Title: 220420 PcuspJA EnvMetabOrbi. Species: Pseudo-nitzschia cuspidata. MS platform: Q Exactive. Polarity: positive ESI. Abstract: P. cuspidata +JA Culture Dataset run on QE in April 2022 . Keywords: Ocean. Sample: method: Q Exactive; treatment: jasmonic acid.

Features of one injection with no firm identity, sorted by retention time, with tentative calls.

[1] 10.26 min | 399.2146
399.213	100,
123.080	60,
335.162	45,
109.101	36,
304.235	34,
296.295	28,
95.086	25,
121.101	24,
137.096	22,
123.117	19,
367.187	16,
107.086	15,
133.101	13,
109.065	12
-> Ion C22H32NaO5+, likely [M+Na]+ of C22H32O5; structure open. (p = 0.76).
Annotated peaks: 399.213 C22H32NaO5+ (precursor); 123.117 C9H15+; 109.101 C8H13+; 109.065 C7H9O+; 107.086 C8H11+; 95.086 C7H11+

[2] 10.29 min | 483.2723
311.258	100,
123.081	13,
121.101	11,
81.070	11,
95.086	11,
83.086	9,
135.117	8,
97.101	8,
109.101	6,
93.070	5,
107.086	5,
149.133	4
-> Ion C22H44O9P+, likely [M+H]+ of C22H43O9P; structure open. (p = 0.93).
Annotated peaks: 311.258 C19H35O3+; 149.133 C11H17+; 135.117 C10H15+; 109.101 C8H13+; 107.086 C8H11+; 97.101 C7H13+; 95.086 C7H11+; 93.070 C7H9+; 83.086 C6H11+; 81.070 C6H9+

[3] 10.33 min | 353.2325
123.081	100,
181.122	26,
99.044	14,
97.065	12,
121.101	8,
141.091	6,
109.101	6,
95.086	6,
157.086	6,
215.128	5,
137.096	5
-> Ion C20H33O5+, likely [M+H]+ of C20H32O5; structure open. (p = 0.80).
Annotated peaks: 215.128 C11H19O4+; 181.122 C11H17O2+; 157.086 C8H13O3+; 141.091 C8H13O2+; 109.101 C8H13+; 99.044 C5H7O2+; 97.065 C6H9O+; 95.086 C7H11+

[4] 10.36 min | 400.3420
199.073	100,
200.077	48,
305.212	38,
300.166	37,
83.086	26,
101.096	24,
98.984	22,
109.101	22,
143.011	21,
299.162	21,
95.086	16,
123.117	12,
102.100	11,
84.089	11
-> Fragments with one fitting formula: 123.117 C9H15+, 109.101 C8H13+, 101.096 C6H13O+, 95.086 C7H11+, 83.086 C6H11+.

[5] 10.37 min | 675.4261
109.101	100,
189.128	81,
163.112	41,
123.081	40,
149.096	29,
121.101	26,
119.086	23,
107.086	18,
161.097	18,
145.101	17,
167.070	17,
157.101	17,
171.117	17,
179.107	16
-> Tentative composition C42H59O7+. (p = 0.57).
Annotated peaks: 189.128 C13H17O+; 179.107 C11H15O2+; 171.117 C13H15+; 167.070 C9H11O3+; 163.112 C11H15O+; 161.097 C11H13O+; 157.101 C12H13+; 149.096 C10H13O+; 145.101 C11H13+; 119.086 C9H11+; 109.101 C8H13+; 107.086 C8H11+

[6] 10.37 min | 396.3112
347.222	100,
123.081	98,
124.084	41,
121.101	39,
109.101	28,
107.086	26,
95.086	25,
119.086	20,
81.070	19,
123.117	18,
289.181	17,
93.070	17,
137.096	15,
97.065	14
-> Ion C23H42NO4+, likely [M+NH4]+ of C23H38O4; structure open. (p = 0.96).
Annotated peaks: 123.117 C9H15+; 119.086 C9H11+; 109.101 C8H13+; 107.086 C8H11+; 97.065 C6H9O+; 95.086 C7H11+; 93.070 C7H9+; 81.070 C6H9+

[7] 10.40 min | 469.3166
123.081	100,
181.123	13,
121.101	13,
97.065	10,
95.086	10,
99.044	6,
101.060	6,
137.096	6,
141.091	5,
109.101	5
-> Tentative composition C26H45O7+. (p = 0.65).
Annotated peaks: 181.123 C11H17O2+; 141.091 C8H13O2+; 109.101 C8H13+; 101.060 C5H9O2+; 99.044 C5H7O2+; 97.065 C6H9O+; 95.086 C7H11+

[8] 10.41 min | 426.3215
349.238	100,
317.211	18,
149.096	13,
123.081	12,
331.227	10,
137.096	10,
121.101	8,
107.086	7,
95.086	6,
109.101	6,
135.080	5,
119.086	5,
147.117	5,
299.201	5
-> Candidate ion formulas, none certain: C24H44NO5+, score 0.85. Top candidate: [M+NH4]+ of C24H40O5. Assuming C24H44NO5+: assigned ions: 349.238 C21H33O4+, 331.227 C21H31O3+, 149.096 C10H13O+, 147.117 C11H15+, 135.080 C9H11O+, 119.086 C9H11+, 109.101 C8H13+, 107.086 C8H11+, 95.086 C7H11+.

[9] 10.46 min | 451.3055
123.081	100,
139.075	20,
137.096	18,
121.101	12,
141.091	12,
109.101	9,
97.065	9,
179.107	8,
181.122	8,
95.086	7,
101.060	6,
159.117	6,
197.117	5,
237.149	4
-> Tentative composition C26H43O6+. (p = 0.61).
Chance of each structure for C26H42O6 [M+H]+: Strasseriolide C, CC1=CC(C)C(=O)CC(O)C(C)=CC(C)CC(C)CCC(C(C)C(=O)O)OC(=O)C(C)C1: 10%; something else: 90%
Annotated peaks: 237.149 C14H21O3+; 197.117 C11H17O3+; 181.122 C11H17O2+; 179.107 C11H15O2+; 141.091 C8H13O2+; 139.075 C8H11O2+; 109.101 C8H13+; 101.060 C5H9O2+; 97.065 C6H9O+; 95.086 C7H11+

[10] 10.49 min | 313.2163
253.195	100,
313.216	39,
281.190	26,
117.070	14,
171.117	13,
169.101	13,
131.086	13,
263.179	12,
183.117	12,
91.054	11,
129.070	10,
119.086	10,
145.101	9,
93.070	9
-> The ion is C21H29O2+. A better scan would help confirm this. (p = 0.97).
Annotated peaks: 313.216 C21H29O2+ (precursor); 281.190 C20H25O+ (loss of CH4O); 263.179 C20H23+ (loss of CH6O2); 253.195 C19H25+ (loss of C2H4O2); 183.117 C14H15+; 171.117 C13H15+; 169.101 C13H13+; 145.101 C11H13+; 131.086 C10H11+; 129.070 C10H9+; 119.086 C9H11+; 117.070 C9H9+; 93.070 C7H9+; 91.054 C7H7+

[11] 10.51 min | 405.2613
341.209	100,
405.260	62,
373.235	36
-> Ion C22H38NaO5+, likely [M+Na]+ of C22H38O5; structure open. (p = 0.80).
Chance of each structure for C22H38O5 [M+Na]+: CCCCCC(C=CC1C(OC)CC(O)C1CC=CCCCC(=O)O)OC: 15%; COC1(C=CCCCCCCO)CCCC1(CC=CCCCC(=O)O)OC: 9%; COC1CCC(CC=CCCCC(=O)O)(OC)C1C=CCCCCCCO: 4%; something else: 72%
Annotated peaks: 405.260 C22H38NaO5+ (precursor); 373.235 C21H34NaO4+ (loss of CH4O)

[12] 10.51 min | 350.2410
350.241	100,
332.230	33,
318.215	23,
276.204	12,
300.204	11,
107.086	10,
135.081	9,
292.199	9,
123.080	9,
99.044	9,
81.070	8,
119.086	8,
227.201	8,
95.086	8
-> The ion is C21H33O4+. The selected precursor is its M+1 isotope peak.

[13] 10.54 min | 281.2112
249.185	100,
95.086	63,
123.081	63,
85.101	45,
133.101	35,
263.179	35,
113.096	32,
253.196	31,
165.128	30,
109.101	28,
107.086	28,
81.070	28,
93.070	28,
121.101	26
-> A weak lead: FA 16:3;O methyl ester, C17H28O3, [M+H]+. (p = 0.67).
Annotated peaks: 249.185 C16H25O2+ (loss of CH4O); 165.128 C11H17O+; 113.096 C7H13O+; 109.101 C8H13+; 107.086 C8H11+; 95.086 C7H11+; 93.070 C7H9+; 85.101 C6H13+; 81.070 C6H9+

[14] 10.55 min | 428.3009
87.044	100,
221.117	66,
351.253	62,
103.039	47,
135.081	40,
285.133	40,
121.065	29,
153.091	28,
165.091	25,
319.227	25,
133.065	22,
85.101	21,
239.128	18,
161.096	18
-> Tentatively 2-[2-[2-[2-(4-nonylphenoxy)ethoxy]ethoxy]ethoxy]acetic acid, CCCCCCCCCc1ccc(OCCOCCOCCOCC(=O)O)cc1 or a related isomer (C23H38O6, [M+NH4]+). (p = 0.51).
Chance of each structure for C23H38O6 [M+NH4]+: 2-[2-[2-[2-(4-nonylphenoxy)ethoxy]ethoxy]ethoxy]acetic acid, CCCCCCCCCc1ccc(OCCOCCOCCOCC(=O)O)cc1: 13%; CCC(C)CCC(CC)c1ccc(OCCOCCOCCOCC(=O)O)cc1: 4%; something else: 83%
Annotated peaks: 351.253 C21H35O4+ (loss of C2H7NO2); 319.227 C20H31O3+; 285.133 C14H21O6+; 239.128 C13H19O4+; 221.117 C13H17O3+; 165.091 C10H13O2+; 161.096 C11H13O+; 153.091 C9H13O2+; 135.081 C9H11O+; 133.065 C9H9O+; 121.065 C8H9O+; 103.039 C4H7O3+; 87.044 C4H7O2+; 85.101 C6H13+

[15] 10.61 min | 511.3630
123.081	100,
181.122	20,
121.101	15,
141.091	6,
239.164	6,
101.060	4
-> Candidate ion formulas, none certain: C29H51O7+, score 0.83. Top candidate: [M+H]+ of C29H50O7. Assuming C29H51O7+: main product ions: 239.164 C14H23O3+, 181.122 C11H17O2+, 141.091 C8H13O2+, 101.060 C5H9O2+.

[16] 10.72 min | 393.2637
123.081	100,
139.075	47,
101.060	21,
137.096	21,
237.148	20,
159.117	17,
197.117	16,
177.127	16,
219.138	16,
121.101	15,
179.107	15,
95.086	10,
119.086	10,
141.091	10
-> Candidate ion formulas, none certain: C23H37O5+, score 0.83. Assuming C23H37O5+: assigned ions: 237.148 C14H21O3+, 219.138 C14H19O2+, 197.117 C11H17O3+, 179.107 C11H15O2+, 177.127 C12H17O+, 141.091 C8H13O2+, 139.075 C8H11O2+, 119.086 C9H11+, 101.060 C5H9O2+, 95.086 C7H11+.

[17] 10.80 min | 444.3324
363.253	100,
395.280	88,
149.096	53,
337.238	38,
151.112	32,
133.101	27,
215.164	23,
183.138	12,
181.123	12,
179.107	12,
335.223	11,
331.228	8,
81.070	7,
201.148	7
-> Ion C24H46NO6+, likely [M+NH4]+ of C24H42O6; structure open. (p = 0.84).
Annotated peaks: 395.280 C23H39O5+ (loss of CH7NO); 363.253 C22H35O4+ (loss of C2H11NO2); 331.228 C21H31O3+; 215.164 C12H23O3+; 201.148 C11H21O3+; 183.138 C11H19O2+; 181.123 C11H17O2+; 179.107 C11H15O2+; 151.112 C10H15O+; 149.096 C10H13O+; 81.070 C6H9+

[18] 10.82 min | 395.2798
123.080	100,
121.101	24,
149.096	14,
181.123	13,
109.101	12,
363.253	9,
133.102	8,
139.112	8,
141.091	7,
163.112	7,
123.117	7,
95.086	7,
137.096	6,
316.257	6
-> Ion C23H39O5+, likely [M+H]+ of C23H38O5; structure open. (p = 0.72).
Chance of each structure for C23H38O5 [M+H]+: tylactone, CCC1CC(C)C(=O)C=CC(C)=CC(C)C(CC)OC(=O)CC(O)C(C)C1O: 10%; something else: 90%
Annotated peaks: 363.253 C22H35O4+ (loss of CH4O); 181.123 C11H17O2+; 163.112 C11H15O+; 149.096 C10H13O+; 141.091 C8H13O2+; 139.112 C9H15O+; 123.117 C9H15+; 109.101 C8H13+; 95.086 C7H11+

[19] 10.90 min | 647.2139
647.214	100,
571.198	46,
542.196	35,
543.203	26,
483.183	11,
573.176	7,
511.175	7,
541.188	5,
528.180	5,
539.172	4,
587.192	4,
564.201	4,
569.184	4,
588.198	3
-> Ion C36H31N4O8+, likely [M+H]+ of C36H30N4O8; structure open. Class: Tetrapyrroles and derivatives. (p = 0.89).
Annotated peaks: 647.214 C36H31N4O8+ (precursor); 587.192 C34H27N4O6+ (loss of C2H4O2); 573.176 C33H25N4O6+ (loss of C3H6O2); 571.198 C34H27N4O5+ (loss of C2H4O3); 539.172 C33H23N4O4+; 511.175 C31H27O7+; 483.183 C31H23N4O2+

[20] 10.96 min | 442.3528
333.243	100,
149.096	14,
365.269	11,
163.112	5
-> Candidate ion formulas, none certain: C25H48NO5+, score 0.22. Fragments with one fitting formula: 149.096 C10H13O+.

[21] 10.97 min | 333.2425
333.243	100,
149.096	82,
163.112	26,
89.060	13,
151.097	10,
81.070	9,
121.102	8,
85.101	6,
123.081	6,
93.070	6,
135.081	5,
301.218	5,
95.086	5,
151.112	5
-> Ion C21H33O3+, likely [M+H]+ of C21H32O3; structure open. (p = 0.71).
Annotated peaks: 333.243 C21H33O3+ (precursor); 163.112 C11H15O+; 151.112 C10H15O+; 149.096 C10H13O+; 135.081 C9H11O+; 95.086 C7H11+; 93.070 C7H9+; 85.101 C6H13+; 81.070 C6H9+

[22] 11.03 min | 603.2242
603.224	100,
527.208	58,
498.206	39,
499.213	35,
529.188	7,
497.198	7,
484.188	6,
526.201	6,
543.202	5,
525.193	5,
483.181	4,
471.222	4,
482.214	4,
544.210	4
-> Tentative composition C35H31N4O6+. (p = 0.57).
Chance of each structure for C35H30N4O6 [M+H]+: C=CC1=C(C)C2=NC1=CC1=C(C)C3=C(O)C(O)(C(=O)OC)C(=C4N=C(C=c5[nH]c(c(C=C)c5C)=C2)C(C)=C4C=CC(=O)O)C3=N1: 46%; something else: 54%
Annotated peaks: 603.224 C35H31N4O6+ (precursor); 543.202 C33H27N4O4+ (loss of C2H4O2); 529.188 C32H25N4O4+ (loss of C3H6O2); 527.208 C33H27N4O3+ (loss of C2H4O3); 525.193 C33H25N4O3+ (loss of C2H6O3); 497.198 C32H25N4O2+

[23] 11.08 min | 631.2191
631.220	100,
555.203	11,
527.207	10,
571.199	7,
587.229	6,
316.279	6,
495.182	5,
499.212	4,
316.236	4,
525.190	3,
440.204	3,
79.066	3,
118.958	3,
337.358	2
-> Mass differences fit CO2 to 587.229, C2H4O2 to 571.199.

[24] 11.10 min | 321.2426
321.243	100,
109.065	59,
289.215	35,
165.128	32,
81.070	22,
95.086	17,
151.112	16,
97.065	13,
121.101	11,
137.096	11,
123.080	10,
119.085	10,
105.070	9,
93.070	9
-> Ion C20H33O3+, likely [M+H]+ of C20H32O3; structure open. (p = 0.80).
Annotated peaks: 321.243 C20H33O3+ (precursor); 165.128 C11H17O+; 151.112 C10H15O+; 119.085 C9H11+; 109.065 C7H9O+; 105.070 C8H9+; 97.065 C6H9O+; 95.086 C7H11+; 93.070 C7H9+; 81.070 C6H9+

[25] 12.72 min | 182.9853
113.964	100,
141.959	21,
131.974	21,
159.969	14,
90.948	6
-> Likely inorganic or metal-containing ion. (p = 0.80)

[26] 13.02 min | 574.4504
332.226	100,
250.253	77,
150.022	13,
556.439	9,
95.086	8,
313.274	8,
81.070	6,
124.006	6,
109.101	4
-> Tentatively CCCCCCCCC=CCCCCCCCCCC(=O)NC(CS(=O)(=O)O)C(O)CCCCCCCCC or a related isomer (C32H63NO5S, [M+H]+). Class: Fatty Acyls. (p = 0.51).
Annotated peaks: 556.439 C32H62NO4S+ (loss of H2O); 332.226 C17H34NO3S+; 313.274 C19H37O3+; 250.253 C17H32N+; 150.022 C4H8NO3S+; 124.006 C2H6NO3S+; 109.101 C8H13+; 95.086 C7H11+; 81.070 C6H9+

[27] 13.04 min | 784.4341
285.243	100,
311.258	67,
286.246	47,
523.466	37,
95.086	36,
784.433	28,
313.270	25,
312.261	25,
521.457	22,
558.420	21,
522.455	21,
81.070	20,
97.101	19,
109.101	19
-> Fragments with one fitting formula: 109.101 C8H13+, 97.101 C7H13+, 95.086 C7H11+, 81.070 C6H9+.
